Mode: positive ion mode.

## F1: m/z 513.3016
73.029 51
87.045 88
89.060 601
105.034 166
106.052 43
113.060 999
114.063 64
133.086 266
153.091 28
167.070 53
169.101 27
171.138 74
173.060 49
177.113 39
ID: Fragments with one fitting formula: 89.060 C4H9O2+, 87.045 C4H7O2+, 73.029 C3H5O2+. Formula candidates: C22H45N2O11+ (93% of fragment height); C27H45O9+ (89% of fragment height). tR 14.3 min.

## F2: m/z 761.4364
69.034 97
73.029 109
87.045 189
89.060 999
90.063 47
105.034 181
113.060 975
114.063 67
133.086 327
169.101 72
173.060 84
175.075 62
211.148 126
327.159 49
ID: Fragments with one fitting formula: 89.060 C4H9O2+, 87.045 C4H7O2+, 73.029 C3H5O2+. tR 14.3 min.

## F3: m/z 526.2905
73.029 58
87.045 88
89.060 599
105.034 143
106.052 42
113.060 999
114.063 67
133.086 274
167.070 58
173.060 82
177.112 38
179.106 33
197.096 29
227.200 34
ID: Fragments with one fitting formula: 89.060 C4H9O2+, 87.045 C4H7O2+, 73.029 C3H5O2+. tR 14.3 min.

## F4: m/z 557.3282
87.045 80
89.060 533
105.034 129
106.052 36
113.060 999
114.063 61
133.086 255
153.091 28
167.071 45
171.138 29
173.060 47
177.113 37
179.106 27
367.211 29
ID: Fragments with one fitting formula: 89.060 C4H9O2+, 87.045 C4H7O2+. Formula candidates: C29H49O10+ (89% of fragment height). tR 14.3 min.

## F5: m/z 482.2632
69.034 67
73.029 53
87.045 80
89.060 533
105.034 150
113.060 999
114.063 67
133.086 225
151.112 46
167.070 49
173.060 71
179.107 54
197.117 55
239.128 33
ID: Fragments with one fitting formula: 89.060 C4H9O2+, 87.045 C4H7O2+, 73.029 C3H5O2+. Formula candidates: C21H40NO11+ (93% of fragment height). tR 14.3 min.

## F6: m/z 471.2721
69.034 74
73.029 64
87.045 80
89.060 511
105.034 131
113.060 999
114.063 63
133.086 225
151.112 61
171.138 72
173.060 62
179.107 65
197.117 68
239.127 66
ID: Fragments with one fitting formula: 89.060 C4H9O2+, 87.045 C4H7O2+, 73.029 C3H5O2+. Formula candidates: C21H44O9P+ (96% of fragment height); C28H39O6+ (96% of fragment height). tR 14.3 min.

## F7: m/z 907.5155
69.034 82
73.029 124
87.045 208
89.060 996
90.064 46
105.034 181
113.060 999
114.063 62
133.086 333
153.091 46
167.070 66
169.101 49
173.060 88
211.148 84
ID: Fragments with one fitting formula: 89.060 C4H9O2+, 87.045 C4H7O2+, 73.029 C3H5O2+. tR 14.3 min.

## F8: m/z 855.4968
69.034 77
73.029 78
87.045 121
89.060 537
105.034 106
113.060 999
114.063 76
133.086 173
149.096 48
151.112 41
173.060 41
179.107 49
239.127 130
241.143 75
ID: Fragments with one fitting formula: 89.060 C4H9O2+, 87.045 C4H7O2+, 73.029 C3H5O2+. tR 14.3 min.

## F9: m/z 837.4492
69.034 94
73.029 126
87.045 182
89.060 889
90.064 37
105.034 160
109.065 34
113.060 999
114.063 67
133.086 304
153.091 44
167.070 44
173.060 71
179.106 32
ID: Fragments with one fitting formula: 89.060 C4H9O2+, 87.045 C4H7O2+, 73.029 C3H5O2+. tR 14.4 min.

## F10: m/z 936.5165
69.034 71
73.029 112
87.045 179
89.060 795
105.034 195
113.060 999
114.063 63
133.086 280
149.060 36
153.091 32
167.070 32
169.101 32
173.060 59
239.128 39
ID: Fragments with one fitting formula: 89.060 C4H9O2+, 87.045 C4H7O2+, 73.029 C3H5O2+. tR 14.4 min.

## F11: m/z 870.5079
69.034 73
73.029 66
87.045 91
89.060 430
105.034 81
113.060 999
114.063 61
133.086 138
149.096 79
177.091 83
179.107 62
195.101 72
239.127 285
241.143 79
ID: Fragments with one fitting formula: 89.060 C4H9O2+, 87.045 C4H7O2+, 73.029 C3H5O2+. tR 14.4 min.

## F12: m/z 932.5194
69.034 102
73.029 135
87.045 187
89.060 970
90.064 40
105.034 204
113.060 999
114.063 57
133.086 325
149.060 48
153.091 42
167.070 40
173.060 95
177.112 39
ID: Fragments with one fitting formula: 89.060 C4H9O2+, 87.045 C4H7O2+, 73.029 C3H5O2+. tR 14.4 min.

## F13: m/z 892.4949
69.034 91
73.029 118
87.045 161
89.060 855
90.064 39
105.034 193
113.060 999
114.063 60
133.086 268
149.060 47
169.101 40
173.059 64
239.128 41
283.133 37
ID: Fragments with one fitting formula: 89.060 C4H9O2+, 87.045 C4H7O2+, 73.029 C3H5O2+. tR 14.4 min.

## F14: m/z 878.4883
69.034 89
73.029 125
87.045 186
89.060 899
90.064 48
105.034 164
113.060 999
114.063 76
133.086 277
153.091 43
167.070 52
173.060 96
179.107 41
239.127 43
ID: Fragments with one fitting formula: 89.060 C4H9O2+, 87.045 C4H7O2+, 73.029 C3H5O2+. tR 14.4 min.

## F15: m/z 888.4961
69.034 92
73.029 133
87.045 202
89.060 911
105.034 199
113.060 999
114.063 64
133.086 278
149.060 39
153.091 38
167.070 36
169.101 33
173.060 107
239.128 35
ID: Fragments with one fitting formula: 89.060 C4H9O2+, 87.045 C4H7O2+, 73.029 C3H5O2+. tR 14.4 min.

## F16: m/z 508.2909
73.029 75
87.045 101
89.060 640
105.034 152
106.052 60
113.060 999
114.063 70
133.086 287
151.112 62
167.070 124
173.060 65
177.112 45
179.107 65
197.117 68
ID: Fragments with one fitting formula: 89.060 C4H9O2+, 87.045 C4H7O2+, 73.029 C3H5O2+. Formula candidates: C27H42NO8+ (92% of fragment height). tR 14.4 min.

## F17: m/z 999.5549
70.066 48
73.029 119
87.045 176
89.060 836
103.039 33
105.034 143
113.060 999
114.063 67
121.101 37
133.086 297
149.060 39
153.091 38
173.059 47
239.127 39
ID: Fragments with one fitting formula: 89.060 C4H9O2+, 87.045 C4H7O2+, 73.029 C3H5O2+. tR 14.4 min.

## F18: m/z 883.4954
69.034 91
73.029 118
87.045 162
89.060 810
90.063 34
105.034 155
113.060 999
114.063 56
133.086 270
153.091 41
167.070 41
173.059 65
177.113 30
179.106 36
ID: Fragments with one fitting formula: 89.060 C4H9O2+, 87.045 C4H7O2+, 73.029 C3H5O2+. tR 14.4 min.

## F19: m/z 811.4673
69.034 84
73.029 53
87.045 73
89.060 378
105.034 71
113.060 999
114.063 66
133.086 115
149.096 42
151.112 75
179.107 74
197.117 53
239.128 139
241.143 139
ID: Fragments with one fitting formula: 89.060 C4H9O2+, 87.045 C4H7O2+, 73.029 C3H5O2+. tR 14.4 min.

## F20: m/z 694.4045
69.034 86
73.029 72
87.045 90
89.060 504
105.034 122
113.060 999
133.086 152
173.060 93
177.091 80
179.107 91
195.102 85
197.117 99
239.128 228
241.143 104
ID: Ion formula probably C33H60NO14+. The call may need more than this one scan. (p = 0.59). tR 14.4 min.
Annotated peaks: 69.034 C4H5O+; 73.029 C3H5O2+; 87.045 C4H7O2+; 89.060 C4H9O2+; 105.034 C7H5O+; 113.060 C6H9O2+; 177.091 C11H13O2+; 179.107 C11H15O2+; 195.102 C11H15O3+; 197.117 C11H17O3+; 239.128 C13H19O4+; 241.143 C13H21O4+

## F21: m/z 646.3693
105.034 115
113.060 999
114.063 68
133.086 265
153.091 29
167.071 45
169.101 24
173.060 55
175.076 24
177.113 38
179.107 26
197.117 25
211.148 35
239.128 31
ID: Formula candidates: C28H56NO15+ (91% of fragment height). tR 14.4 min.

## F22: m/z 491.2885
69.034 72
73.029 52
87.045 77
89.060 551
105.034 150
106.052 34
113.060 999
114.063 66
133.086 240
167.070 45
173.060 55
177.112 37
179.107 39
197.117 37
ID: Fragments with one fitting formula: 89.060 C4H9O2+, 87.045 C4H7O2+, 73.029 C3H5O2+. tR 14.4 min.

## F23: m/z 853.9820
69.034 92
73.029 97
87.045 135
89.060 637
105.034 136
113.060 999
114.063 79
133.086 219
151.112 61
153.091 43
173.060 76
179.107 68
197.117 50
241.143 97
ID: Fragments with one fitting formula: 89.060 C4H9O2+, 87.045 C4H7O2+, 73.029 C3H5O2+. tR 14.4 min.

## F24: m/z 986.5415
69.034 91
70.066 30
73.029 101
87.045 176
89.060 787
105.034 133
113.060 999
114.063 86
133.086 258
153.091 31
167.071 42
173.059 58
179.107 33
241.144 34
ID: Fragments with one fitting formula: 89.060 C4H9O2+, 87.045 C4H7O2+, 73.029 C3H5O2+. tR 14.5 min.

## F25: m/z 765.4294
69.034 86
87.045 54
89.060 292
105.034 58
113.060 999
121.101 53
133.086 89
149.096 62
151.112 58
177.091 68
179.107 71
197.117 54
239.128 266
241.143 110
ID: Fragments with one fitting formula: 89.060 C4H9O2+, 87.045 C4H7O2+. tR 14.5 min.

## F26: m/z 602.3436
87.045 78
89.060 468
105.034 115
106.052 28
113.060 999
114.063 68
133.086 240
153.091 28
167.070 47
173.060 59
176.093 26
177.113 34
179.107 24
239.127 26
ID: Fragments with one fitting formula: 89.060 C4H9O2+, 87.045 C4H7O2+. tR 14.5 min.

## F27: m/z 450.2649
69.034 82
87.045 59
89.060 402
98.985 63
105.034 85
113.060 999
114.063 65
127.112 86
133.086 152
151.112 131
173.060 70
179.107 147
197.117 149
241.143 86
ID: Fragments with one fitting formula: 89.060 C4H9O2+, 87.045 C4H7O2+. tR 14.5 min.

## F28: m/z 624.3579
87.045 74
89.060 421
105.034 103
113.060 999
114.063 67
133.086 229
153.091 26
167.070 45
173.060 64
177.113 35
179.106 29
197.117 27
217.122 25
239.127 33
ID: Fragments with one fitting formula: 89.060 C4H9O2+, 87.045 C4H7O2+. Formula candidates: C29H54NO13+ (92% of fragment height). tR 14.5 min.

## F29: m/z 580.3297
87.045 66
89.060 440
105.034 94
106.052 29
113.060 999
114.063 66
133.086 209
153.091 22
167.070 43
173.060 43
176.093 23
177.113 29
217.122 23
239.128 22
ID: Fragments with one fitting formula: 89.060 C4H9O2+, 87.045 C4H7O2+. Formula candidates: C34H46NO7+ (92% of fragment height); C27H50NO12+ (92% of fragment height). tR 14.5 min.

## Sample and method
Organism or sample type: Theonella swinhoei
MS platform: Q Exactive
Strain: yellow chemotype
Title: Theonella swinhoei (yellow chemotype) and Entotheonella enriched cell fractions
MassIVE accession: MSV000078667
